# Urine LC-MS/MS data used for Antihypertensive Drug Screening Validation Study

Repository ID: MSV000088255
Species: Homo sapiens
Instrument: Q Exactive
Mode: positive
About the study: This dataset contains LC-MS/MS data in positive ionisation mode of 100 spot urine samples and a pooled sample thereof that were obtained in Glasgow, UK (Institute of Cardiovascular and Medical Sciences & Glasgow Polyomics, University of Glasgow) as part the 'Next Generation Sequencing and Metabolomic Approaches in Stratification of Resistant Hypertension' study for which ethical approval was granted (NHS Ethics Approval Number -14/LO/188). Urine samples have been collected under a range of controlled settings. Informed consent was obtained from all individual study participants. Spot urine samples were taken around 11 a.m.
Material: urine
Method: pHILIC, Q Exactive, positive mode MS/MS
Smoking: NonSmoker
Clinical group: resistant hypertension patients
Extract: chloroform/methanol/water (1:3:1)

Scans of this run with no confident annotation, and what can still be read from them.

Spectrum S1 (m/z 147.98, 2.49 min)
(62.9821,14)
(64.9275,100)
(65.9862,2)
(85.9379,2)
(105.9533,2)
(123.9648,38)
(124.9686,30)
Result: Reads as inorganic or metal-containing ion.

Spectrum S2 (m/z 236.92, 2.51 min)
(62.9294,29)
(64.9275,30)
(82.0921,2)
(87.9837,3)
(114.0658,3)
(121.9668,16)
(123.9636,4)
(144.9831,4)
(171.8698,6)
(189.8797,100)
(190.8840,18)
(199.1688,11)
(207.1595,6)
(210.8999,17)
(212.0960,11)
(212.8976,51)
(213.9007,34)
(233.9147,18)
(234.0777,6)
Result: Reads as inorganic or metal-containing ion.

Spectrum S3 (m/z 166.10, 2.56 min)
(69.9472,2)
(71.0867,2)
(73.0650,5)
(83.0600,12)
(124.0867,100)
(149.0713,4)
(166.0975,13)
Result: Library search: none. Formula: undetermined.

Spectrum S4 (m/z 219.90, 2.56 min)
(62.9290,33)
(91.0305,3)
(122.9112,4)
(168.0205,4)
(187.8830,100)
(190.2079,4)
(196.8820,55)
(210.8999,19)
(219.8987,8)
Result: Reads as inorganic or metal-containing ion.

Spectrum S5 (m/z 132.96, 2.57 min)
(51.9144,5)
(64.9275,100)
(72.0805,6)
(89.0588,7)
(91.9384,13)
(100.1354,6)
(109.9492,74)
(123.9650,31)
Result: Reads as inorganic or metal-containing ion.

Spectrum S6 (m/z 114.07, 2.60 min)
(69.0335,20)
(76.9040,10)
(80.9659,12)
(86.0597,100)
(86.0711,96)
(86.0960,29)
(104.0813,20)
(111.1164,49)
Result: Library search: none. Formula: undetermined.

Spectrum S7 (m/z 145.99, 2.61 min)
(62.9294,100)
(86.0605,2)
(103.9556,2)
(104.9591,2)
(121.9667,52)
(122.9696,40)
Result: Reads as inorganic or metal-containing ion.

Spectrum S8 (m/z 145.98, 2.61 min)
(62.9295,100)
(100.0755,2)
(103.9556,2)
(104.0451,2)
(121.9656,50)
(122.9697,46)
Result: Reads as inorganic or metal-containing ion.
